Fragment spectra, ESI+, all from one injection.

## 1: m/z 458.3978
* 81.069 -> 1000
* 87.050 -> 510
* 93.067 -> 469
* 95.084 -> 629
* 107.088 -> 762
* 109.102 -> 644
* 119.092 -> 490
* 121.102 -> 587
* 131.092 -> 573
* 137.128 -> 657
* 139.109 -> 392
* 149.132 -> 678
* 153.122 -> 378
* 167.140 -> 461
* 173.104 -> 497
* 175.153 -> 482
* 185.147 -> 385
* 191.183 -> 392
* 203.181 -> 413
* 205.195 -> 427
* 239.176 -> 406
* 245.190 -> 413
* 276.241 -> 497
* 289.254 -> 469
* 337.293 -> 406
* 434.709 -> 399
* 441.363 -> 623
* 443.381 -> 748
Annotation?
Tentative composition C30H52NO2+. Some main peaks are unassigned, so the spectrum may be mixed. It comes off at 9.0 min.

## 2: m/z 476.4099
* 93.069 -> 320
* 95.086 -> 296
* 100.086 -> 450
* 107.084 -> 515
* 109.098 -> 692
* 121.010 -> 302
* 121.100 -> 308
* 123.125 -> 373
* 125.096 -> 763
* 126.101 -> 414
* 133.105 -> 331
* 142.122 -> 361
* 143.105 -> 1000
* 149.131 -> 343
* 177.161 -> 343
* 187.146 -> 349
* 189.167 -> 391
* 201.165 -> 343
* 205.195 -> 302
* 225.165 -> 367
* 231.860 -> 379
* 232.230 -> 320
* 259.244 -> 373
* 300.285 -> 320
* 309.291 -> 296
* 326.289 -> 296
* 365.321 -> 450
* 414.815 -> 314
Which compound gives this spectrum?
Small ions: 100.086 C4H10N3+, 95.086 C7H11+, 93.069 C7H9+. No confident formula. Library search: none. It comes off at 9.1 min.

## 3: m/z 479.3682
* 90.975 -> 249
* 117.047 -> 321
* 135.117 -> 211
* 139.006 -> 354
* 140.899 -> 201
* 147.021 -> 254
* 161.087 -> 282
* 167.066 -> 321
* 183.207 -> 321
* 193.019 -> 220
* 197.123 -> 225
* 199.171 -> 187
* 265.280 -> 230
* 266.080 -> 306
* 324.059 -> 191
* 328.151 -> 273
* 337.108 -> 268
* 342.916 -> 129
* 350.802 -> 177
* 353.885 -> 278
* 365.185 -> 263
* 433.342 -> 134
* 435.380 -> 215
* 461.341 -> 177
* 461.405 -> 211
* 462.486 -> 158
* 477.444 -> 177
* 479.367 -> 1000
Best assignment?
Losses from the precursor: CO2 to 435.380. Small ions: 135.117 C10H15+. No confident formula. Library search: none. It comes off at 9.4 min.

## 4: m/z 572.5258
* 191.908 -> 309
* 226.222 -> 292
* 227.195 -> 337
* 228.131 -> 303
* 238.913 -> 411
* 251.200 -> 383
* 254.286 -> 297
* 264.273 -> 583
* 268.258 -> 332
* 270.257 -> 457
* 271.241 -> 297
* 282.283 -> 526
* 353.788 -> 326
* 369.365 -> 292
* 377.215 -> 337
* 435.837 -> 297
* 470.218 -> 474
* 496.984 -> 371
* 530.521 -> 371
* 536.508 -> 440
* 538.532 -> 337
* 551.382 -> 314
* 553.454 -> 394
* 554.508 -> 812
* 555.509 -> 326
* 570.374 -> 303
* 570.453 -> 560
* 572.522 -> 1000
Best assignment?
Tentative composition C34H70NO5+. Some main peaks are unassigned, so the spectrum may be mixed. It comes off at 9.7 min.

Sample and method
Study organism: Homo sapiens
MS platform: maXis
Preparation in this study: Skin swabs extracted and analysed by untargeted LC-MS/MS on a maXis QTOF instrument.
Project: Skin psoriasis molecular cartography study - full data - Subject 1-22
